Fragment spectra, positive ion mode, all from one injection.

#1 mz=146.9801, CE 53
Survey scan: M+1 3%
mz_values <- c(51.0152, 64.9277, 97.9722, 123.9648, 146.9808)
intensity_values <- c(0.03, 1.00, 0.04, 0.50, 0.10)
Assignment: Reads as inorganic or metal-containing ion. Confidence 0.65. Retention time: 339 s.

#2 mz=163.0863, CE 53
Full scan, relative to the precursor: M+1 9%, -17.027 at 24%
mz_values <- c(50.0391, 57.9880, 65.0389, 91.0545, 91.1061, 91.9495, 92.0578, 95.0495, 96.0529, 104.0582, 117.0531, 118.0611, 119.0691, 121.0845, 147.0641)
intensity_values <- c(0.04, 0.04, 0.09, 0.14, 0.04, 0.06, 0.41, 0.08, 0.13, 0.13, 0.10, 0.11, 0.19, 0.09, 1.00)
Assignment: Reads as siloxane background ion. Confidence 0.95. Retention time: 342 s.

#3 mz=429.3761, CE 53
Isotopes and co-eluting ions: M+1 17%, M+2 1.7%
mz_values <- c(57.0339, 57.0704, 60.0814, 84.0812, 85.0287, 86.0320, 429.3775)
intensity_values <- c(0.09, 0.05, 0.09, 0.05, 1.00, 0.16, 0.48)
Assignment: No confident match or formula. Retention time: 345 s.

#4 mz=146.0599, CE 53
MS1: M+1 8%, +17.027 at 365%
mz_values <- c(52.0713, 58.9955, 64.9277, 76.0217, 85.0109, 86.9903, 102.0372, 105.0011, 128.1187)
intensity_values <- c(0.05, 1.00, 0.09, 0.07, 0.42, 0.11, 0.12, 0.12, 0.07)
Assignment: The ion is C9H8NO+. Another ion of the same compound would help confirm this. Much of the strong signal is not assigned to this ion. Retention time: 346 s.

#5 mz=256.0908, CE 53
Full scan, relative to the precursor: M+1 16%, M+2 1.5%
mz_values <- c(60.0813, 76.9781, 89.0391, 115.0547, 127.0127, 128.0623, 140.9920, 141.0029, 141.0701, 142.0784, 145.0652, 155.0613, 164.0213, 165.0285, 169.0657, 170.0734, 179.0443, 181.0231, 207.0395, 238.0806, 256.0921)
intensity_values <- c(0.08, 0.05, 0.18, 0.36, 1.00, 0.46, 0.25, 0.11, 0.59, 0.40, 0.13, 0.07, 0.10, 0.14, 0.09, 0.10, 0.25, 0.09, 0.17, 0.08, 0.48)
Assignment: Likely formula C13H16ClNO2 ([M+H]+, ion C13H17ClNO2+). What was isolated is the M+2 isotope of that ion. Confidence 0.77. Retention time: 346 s.

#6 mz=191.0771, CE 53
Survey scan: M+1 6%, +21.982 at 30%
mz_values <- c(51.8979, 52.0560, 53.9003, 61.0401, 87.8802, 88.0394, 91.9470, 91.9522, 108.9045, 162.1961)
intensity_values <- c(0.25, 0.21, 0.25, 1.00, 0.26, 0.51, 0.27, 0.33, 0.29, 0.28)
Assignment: Tentative composition C5H11N4O4+. A better scan would help confirm this. Much of the strong signal is not assigned to this ion. Retention time: 349 s.

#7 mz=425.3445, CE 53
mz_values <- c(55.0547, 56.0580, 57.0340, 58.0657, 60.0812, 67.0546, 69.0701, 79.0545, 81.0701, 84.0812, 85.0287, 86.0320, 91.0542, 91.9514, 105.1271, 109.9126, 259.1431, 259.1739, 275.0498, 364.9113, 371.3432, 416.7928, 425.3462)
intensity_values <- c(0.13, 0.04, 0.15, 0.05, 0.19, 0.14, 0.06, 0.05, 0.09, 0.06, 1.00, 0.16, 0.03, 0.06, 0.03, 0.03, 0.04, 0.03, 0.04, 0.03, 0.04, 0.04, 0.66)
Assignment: The ion is C25H46NO4+. Likely class: Fatty Acyls. What was isolated is the M+1 isotope of that ion. Confidence 0.96. Retention time: 349 s.

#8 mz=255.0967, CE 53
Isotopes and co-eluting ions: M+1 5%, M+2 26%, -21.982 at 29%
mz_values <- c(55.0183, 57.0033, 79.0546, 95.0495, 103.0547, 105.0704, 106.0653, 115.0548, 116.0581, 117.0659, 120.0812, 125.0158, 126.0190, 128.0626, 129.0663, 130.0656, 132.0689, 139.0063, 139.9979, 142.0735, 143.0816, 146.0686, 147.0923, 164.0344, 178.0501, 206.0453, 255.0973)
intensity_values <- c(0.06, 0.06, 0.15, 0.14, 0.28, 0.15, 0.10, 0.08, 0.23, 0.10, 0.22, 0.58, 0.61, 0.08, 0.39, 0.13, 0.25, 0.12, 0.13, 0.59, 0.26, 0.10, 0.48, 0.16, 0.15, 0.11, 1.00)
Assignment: Tentative composition C13H17ClNO2+. What was isolated is the M+1 isotope of that ion. Retention time: 349 s.

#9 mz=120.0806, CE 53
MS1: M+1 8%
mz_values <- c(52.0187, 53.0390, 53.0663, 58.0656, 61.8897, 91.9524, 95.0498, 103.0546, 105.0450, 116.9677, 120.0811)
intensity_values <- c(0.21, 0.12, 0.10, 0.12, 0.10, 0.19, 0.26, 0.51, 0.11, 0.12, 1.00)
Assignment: The ion is C8H10N+. A better scan would help confirm this. Retention time: 352 s.

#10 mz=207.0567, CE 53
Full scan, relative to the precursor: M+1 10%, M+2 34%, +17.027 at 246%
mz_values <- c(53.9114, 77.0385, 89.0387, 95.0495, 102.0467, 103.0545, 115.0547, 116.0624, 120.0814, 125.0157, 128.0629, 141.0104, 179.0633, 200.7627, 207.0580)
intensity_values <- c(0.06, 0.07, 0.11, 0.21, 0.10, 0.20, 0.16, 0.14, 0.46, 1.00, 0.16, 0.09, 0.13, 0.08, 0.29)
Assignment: Losses from the precursor: CO to 179.0633. Retention time: 352 s.

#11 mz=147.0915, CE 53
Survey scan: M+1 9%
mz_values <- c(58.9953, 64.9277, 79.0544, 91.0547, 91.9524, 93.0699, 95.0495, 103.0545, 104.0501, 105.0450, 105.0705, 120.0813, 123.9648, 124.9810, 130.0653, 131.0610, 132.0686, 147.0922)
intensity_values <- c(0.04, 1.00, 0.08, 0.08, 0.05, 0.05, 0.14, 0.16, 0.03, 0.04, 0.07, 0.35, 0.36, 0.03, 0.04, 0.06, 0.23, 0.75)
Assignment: Tentative composition C9H11N2+. Much of the strong signal is not assigned to this ion. Retention time: 355 s.

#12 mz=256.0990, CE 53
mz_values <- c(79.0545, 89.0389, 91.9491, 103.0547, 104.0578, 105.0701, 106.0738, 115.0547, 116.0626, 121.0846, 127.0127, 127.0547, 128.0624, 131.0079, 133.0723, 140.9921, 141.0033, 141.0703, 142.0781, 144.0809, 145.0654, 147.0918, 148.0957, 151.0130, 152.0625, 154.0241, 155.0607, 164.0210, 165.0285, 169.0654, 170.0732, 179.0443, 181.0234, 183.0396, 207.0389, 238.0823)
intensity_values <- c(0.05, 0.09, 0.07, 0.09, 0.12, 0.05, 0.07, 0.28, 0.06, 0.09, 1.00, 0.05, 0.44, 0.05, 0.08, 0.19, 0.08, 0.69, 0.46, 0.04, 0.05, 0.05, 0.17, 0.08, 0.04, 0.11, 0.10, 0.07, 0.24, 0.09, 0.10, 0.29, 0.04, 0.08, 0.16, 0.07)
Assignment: No confident match or formula. The spectrum may be mixed. Retention time: 355 s.

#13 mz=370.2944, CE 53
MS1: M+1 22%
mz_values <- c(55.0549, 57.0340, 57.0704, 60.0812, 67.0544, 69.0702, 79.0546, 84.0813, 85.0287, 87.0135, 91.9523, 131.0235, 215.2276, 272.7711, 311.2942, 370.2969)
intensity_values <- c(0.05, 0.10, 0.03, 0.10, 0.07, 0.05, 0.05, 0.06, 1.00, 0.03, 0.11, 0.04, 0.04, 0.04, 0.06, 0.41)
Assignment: Likely formula C21H40NO4 ([M]+, ion C21H40NO4+). Likely class: Fatty Acyls. Confidence 0.84. Retention time: 356 s.
Peak formulas, by exact mass: 370.2969 = precursor; 85.0287 = C4H5O2+; 84.0813 = C5H10N+; 79.0546 = C6H7+; 69.0702 = C5H9+; 67.0544 = C5H7+; 60.0812 = C3H10N+; 57.0340 = C3H5O+; 55.0549 = C4H7+

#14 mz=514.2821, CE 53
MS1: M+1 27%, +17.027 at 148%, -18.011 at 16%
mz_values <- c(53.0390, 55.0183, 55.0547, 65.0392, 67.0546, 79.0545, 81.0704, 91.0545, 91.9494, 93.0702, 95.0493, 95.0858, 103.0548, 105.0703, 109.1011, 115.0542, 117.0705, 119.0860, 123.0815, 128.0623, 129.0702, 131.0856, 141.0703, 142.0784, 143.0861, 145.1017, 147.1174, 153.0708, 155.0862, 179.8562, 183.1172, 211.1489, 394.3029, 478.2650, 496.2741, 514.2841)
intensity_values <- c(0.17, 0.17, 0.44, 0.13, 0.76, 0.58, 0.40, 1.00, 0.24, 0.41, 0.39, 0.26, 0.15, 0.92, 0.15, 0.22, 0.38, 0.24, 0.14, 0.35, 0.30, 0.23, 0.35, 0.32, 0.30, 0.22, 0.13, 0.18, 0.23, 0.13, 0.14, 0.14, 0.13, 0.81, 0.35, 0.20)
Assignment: Formula candidates: C26H44NO7S+ (score 0.88, explains 96%). Assuming C26H44NO7S+: peaks explained: 496.2741 C26H42NO6S+, 478.2650 C26H40NO5S+, 211.1489 C16H19+, 183.1172 C14H15+, 155.0862 C12H11+, 153.0708 C12H9+, 147.1174 C11H15+, 145.1017 C11H13+, 143.0861 C11H11+, 141.0703 C11H9+, 131.0856 C10H11+, 129.0702 C10H9+, 123.0815 C8H11O+, 119.0860 C9H11+, 117.0705 C9H9+, 115.0542 C9H7+, 109.1011 C8H13+, 105.0703 C8H9+, 103.0548 C8H7+, 95.0858 C7H11+, 95.0493 C6H7O+, 93.0702 C7H9+, 91.0545 C7H7+, 81.0704 C6H9+, 79.0545 C6H7+, 67.0546 C5H7+, 65.0392 C5H5+, 55.0547 C4H7+, 55.0183 C3H3O+, 53.0390 C4H5+. Losses from the precursor: H2O to 496.2741. Retention time: 356 s.

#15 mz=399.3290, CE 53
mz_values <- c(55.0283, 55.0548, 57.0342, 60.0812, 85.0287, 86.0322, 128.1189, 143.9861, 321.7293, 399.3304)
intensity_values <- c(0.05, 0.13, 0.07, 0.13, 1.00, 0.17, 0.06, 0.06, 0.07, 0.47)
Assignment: The ion is C23H44NO4+. Likely class: Fatty Acyls. What was isolated is the M+1 isotope of that ion. Confidence 0.97. Retention time: 356 s.

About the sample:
Organism: Rattus norvegicus
Instrument: Thermo Q Exactive Orbitrap
Treatment: vehicle (saline)
Material: serum
Time: 3 weeks treatment
Health: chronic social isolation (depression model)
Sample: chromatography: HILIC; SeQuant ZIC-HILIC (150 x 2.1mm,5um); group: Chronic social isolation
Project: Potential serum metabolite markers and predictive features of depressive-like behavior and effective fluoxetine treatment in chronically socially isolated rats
